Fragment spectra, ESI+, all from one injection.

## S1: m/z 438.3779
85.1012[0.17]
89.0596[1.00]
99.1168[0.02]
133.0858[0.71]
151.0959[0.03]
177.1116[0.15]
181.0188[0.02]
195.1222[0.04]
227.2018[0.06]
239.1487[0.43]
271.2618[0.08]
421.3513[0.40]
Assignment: By mass alone: 89.0596 C4H9O2+, 85.1012 C6H13+. No formula scored well. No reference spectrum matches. It comes off at 11.1 min.

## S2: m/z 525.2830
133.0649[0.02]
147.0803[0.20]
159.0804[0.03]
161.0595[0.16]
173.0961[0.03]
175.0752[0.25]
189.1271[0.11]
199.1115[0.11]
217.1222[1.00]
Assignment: No formula scored well. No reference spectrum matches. It comes off at 11.0 min.

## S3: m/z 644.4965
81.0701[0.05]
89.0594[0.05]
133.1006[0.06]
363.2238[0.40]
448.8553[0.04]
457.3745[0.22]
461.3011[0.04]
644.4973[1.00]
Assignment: By mass alone: 89.0594 C4H9O2+, 81.0701 C6H9+. No formula scored well. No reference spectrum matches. It comes off at 10.9 min.

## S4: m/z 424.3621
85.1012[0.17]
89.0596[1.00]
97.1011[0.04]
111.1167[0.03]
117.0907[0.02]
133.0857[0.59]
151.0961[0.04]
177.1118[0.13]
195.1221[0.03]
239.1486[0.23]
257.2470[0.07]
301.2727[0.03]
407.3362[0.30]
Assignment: By mass alone: 89.0596 C4H9O2+, 85.1012 C6H13+. No formula scored well. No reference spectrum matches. It comes off at 10.9 min.

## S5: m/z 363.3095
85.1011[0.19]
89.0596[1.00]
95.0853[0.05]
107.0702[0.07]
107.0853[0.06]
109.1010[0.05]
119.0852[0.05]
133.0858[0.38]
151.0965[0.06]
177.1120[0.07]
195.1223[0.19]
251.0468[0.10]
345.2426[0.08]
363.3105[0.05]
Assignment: By mass alone: 151.0965 C6H15O4+, 107.0853 C8H11+, 107.0702 C4H11O3+, 89.0596 C4H9O2+, 85.1011 C6H13+. No formula scored well. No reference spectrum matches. It comes off at 10.9 min.

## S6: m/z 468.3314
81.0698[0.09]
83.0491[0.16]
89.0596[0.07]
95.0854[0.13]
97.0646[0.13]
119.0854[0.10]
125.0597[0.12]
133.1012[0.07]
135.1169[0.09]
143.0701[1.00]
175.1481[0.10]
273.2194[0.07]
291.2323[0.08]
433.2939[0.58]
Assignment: By mass alone: 143.0701 C7H11O3+, 135.1169 C10H15+, 125.0597 C7H9O2+, 119.0854 C9H11+, 97.0646 C6H9O+, 95.0854 C7H11+, 89.0596 C4H9O2+, 83.0491 C5H7O+, 81.0698 C6H9+. No formula scored well. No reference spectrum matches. It comes off at 10.9 min.

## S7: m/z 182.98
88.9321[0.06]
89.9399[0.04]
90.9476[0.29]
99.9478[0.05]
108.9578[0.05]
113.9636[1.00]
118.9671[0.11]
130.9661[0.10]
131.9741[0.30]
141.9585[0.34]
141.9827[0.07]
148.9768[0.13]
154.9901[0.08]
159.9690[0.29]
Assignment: Reads as inorganic or metal-containing ion. It comes off at 10.9 min.

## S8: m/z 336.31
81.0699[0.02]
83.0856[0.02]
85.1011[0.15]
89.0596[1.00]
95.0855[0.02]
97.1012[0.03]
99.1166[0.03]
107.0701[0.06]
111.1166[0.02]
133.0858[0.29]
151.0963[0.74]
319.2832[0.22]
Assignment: By mass alone: 151.0963 C6H15O4+, 107.0701 C4H11O3+, 89.0596 C4H9O2+, 85.1011 C6H13+. No formula scored well. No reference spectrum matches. It comes off at 10.9 min.

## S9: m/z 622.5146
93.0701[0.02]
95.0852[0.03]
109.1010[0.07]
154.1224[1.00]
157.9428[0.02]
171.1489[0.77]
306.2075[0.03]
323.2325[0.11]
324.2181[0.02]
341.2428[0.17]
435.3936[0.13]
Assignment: By mass alone: 171.1489 C9H19N2O+, 154.1224 C9H16NO+, 109.1010 C8H13+. No formula scored well. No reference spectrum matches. It comes off at 10.9 min.

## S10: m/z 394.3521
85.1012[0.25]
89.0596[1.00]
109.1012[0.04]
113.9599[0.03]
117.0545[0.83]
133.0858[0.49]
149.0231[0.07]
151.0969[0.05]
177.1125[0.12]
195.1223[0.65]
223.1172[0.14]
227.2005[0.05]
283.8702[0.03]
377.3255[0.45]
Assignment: By mass alone: 117.0545 C5H9O3+, 89.0596 C4H9O2+, 85.1012 C6H13+. No formula scored well. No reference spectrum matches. It comes off at 11.0 min.

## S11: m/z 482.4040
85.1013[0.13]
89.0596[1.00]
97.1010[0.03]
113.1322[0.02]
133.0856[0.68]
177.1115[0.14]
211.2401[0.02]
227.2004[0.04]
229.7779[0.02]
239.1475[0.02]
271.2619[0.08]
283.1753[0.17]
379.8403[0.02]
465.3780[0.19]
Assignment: By mass alone: 89.0596 C4H9O2+, 85.1013 C6H13+. No formula scored well. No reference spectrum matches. It comes off at 11.1 min.

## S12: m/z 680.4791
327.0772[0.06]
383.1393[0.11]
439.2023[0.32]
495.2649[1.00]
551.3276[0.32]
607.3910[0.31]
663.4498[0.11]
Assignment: No formula scored well. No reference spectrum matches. It comes off at 11.0 min.

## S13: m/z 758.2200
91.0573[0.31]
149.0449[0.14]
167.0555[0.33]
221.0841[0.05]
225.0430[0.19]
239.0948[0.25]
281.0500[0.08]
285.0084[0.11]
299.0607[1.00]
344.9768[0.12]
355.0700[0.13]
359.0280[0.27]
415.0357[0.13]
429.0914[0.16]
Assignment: Reads as siloxane background ion. It comes off at 11.0 min.

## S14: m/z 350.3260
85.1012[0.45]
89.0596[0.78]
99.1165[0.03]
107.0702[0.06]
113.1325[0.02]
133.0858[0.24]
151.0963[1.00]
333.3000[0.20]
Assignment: By mass alone: 151.0963 C6H15O4+, 107.0702 C4H11O3+, 89.0596 C4H9O2+, 85.1012 C6H13+. No formula scored well. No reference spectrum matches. It comes off at 10.9 min.

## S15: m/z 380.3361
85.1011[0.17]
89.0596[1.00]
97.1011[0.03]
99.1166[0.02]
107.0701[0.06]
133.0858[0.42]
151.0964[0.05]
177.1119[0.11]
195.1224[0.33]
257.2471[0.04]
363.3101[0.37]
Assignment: By mass alone: 151.0964 C6H15O4+, 107.0701 C4H11O3+, 89.0596 C4H9O2+, 85.1011 C6H13+. No formula scored well. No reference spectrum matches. It comes off at 10.9 min.
